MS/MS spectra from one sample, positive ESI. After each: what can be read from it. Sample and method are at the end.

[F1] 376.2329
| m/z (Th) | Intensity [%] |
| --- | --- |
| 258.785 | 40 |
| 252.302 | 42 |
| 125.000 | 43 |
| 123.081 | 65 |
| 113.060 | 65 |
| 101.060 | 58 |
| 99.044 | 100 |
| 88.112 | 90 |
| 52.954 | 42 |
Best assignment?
Ion formula probably C18H34NO7+. Elutes at 1.8 min. Collision energy 30.
Assigned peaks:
- m/z 123.081 C8H11O+
- m/z 113.060 C6H9O2+
- m/z 101.060 C5H9O2+
- m/z 99.044 C5H7O2+
- m/z 88.112 C5H14N+

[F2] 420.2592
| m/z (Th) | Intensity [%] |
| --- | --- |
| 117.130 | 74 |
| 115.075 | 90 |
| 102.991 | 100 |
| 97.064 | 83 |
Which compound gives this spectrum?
Ion formula probably C20H38NO8+. This scan alone may not settle the call. Elutes at 1.8 min. Collision energy 30.

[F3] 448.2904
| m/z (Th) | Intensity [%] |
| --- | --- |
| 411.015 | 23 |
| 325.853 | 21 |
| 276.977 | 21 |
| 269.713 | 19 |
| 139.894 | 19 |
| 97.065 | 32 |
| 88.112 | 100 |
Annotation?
Small ions: 97.065 C6H9O+, 88.112 C5H14N+. Tentative formulas, best first: C22H42NO8+ (score 0.34, explains 41%). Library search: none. Elutes at 1.8 min. Collision energy 30.

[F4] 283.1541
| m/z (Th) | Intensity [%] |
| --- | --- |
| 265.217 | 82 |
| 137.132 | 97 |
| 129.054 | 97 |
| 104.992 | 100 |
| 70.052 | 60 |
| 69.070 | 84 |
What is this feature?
Ion formula probably C15H23O5+. This scan alone may not settle the call. The spectrum may be mixed. Elutes at 1.8 min. Collision energy 30.
Assigned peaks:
- m/z 137.132 C10H17+
- m/z 129.054 C6H9O3+
- m/z 69.070 C5H9+

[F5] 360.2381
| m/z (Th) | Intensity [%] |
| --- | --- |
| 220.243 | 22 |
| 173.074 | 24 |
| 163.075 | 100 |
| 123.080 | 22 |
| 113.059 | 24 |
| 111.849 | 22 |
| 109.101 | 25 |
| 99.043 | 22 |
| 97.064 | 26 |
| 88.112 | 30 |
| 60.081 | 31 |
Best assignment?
Ion formula probably C18H34NO6+. This scan alone may not settle the call. The spectrum may be mixed. Elutes at 1.8 min. Collision energy 30.
Assigned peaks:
- m/z 163.075 C10H11O2+
- m/z 123.080 C8H11O+
- m/z 113.059 C6H9O2+
- m/z 109.101 C8H13+
- m/z 99.043 C5H7O2+
- m/z 97.064 C6H9O+
- m/z 88.112 C5H14N+
- m/z 60.081 C3H10N+

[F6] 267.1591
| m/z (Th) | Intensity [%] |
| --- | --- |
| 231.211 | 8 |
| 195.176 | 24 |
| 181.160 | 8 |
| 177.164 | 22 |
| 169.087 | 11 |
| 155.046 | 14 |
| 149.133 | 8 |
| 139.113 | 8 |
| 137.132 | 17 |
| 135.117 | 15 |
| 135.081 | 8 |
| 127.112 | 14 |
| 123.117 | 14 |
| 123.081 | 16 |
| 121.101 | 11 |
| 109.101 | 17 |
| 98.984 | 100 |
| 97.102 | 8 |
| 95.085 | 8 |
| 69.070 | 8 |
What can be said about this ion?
The ion is C15H23O4+. The spectrum may be mixed. Elutes at 1.8 min. Collision energy 30.

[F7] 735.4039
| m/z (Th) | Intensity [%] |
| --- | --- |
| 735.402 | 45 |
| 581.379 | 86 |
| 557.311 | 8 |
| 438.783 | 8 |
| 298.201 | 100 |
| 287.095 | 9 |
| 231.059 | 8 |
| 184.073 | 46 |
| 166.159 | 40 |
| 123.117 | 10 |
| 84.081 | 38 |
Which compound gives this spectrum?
Small ions: 166.159 C11H20N+, 123.117 C9H15+, 84.081 C5H10N+. Often a marker: 84.081 (lysine or pipecolate immonium); isomers are possible. Formula: undetermined. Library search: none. Elutes at 1.8 min. Collision energy 30.

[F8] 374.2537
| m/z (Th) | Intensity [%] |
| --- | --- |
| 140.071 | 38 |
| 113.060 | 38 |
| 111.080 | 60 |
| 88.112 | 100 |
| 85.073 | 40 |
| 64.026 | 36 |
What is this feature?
Ion formula probably C19H36NO6+. This scan alone may not settle the call. The spectrum may be mixed. Elutes at 1.8 min. Collision energy 30.
Assigned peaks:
- m/z 140.071 C7H10NO2+
- m/z 113.060 C6H9O2+
- m/z 111.080 C7H11O+
- m/z 88.112 C5H14N+

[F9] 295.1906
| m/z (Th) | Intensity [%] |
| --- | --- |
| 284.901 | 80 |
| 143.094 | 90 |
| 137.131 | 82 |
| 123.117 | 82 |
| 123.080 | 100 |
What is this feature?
Ion formula probably C17H27O4+. This scan alone may not settle the call. The spectrum may be mixed. Elutes at 1.8 min. Collision energy 30.

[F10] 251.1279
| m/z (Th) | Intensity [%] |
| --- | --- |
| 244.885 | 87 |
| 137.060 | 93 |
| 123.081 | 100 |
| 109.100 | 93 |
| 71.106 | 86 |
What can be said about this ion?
Ion formula probably C14H19O4+. The spectrum may be mixed. Elutes at 1.8 min. Collision energy 30.
Assigned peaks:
- m/z 137.060 C8H9O2+
- m/z 123.081 C8H11O+
- m/z 109.100 C8H13+

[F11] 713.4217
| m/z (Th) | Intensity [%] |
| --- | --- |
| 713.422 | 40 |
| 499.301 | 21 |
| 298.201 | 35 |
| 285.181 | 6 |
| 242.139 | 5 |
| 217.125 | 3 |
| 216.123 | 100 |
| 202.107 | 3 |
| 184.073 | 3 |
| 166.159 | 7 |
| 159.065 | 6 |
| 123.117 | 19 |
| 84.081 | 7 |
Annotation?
Ion formula probably C36H61N2O12+. Elutes at 1.8 min. Collision energy 30.
Assigned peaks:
- m/z 713.422 C36H61N2O12+ precursor
- m/z 499.301 C25H43N2O8+
- m/z 298.201 C16H28NO4+
- m/z 285.181 C14H25N2O4+
- m/z 242.139 C12H20NO4+
- m/z 216.123 C10H18NO4+
- m/z 166.159 C11H20N+
- m/z 159.065 C7H11O4+
- m/z 123.117 C9H15+
- m/z 84.081 C5H10N+

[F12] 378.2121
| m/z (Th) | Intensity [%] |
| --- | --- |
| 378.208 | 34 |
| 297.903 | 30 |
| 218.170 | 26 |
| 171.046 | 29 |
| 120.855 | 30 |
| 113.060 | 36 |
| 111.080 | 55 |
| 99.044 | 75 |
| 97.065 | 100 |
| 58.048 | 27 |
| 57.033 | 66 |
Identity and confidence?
Ion C17H32NO8+, likely [M+NH4]+ of C17H28O8; structure open. This scan alone may not settle the call. Elutes at 1.8 min. Collision energy 30.
Assigned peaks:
- m/z 378.208 C17H32NO8+ precursor
- m/z 113.060 C6H9O2+
- m/z 111.080 C7H11O+
- m/z 99.044 C5H7O2+
- m/z 97.065 C6H9O+
- m/z 57.033 C3H5O+
Ranked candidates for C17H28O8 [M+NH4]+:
- C(OCC(COCC1CO1)(COCC1CO1)COCC1CO1)C1CO1, p=0.34
- CCC(=O)OCC(COC(=O)CC)(COC(=O)CC)COC(=O)CC, p=0.05
- none of these, p=0.61

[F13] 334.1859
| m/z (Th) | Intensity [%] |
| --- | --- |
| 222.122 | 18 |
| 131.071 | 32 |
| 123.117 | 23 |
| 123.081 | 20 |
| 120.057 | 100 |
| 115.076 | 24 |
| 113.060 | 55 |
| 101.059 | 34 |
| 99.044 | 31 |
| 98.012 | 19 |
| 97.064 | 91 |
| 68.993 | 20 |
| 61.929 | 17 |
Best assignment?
Ion C15H28NO7+, likely [M+NH4]+ of C15H24O7; structure open. This scan alone may not settle the call. Elutes at 1.8 min. Collision energy 30.
Assigned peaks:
- m/z 131.071 C6H11O3+
- m/z 123.117 C9H15+
- m/z 123.081 C8H11O+
- m/z 120.057 C8H8O+•
- m/z 113.060 C6H9O2+
- m/z 101.059 C5H9O2+
- m/z 99.044 C5H7O2+
- m/z 97.064 C6H9O+

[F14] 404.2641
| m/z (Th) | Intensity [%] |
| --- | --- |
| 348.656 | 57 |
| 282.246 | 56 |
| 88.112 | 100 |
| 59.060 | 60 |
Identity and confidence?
Ion formula probably C20H38NO7+. This scan alone may not settle the call. Elutes at 1.9 min. Collision energy 30.

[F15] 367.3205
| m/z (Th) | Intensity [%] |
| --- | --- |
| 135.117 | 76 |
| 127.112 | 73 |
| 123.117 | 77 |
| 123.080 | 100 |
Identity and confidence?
Ion formula probably C23H43O3+. The spectrum may be mixed. Elutes at 1.9 min. Collision energy 30.
Assigned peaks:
- m/z 135.117 C10H15+
- m/z 127.112 C8H15O+
- m/z 123.117 C9H15+
- m/z 123.080 C8H11O+

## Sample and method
Source: Caenorhabditis elegans
Acquired on: Thermo Orbitrap ID-X Tribrid
Study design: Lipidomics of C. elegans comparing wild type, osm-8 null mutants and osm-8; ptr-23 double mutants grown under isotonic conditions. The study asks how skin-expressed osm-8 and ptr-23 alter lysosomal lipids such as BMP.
This injection: material: whole worms (day 1 adults); method: positive mode lipidomics, C18; time: day 1 adult; genotype: osm-8(dr170) mutant; medium: NGM plates with OP50, 51 mM NaCl
Data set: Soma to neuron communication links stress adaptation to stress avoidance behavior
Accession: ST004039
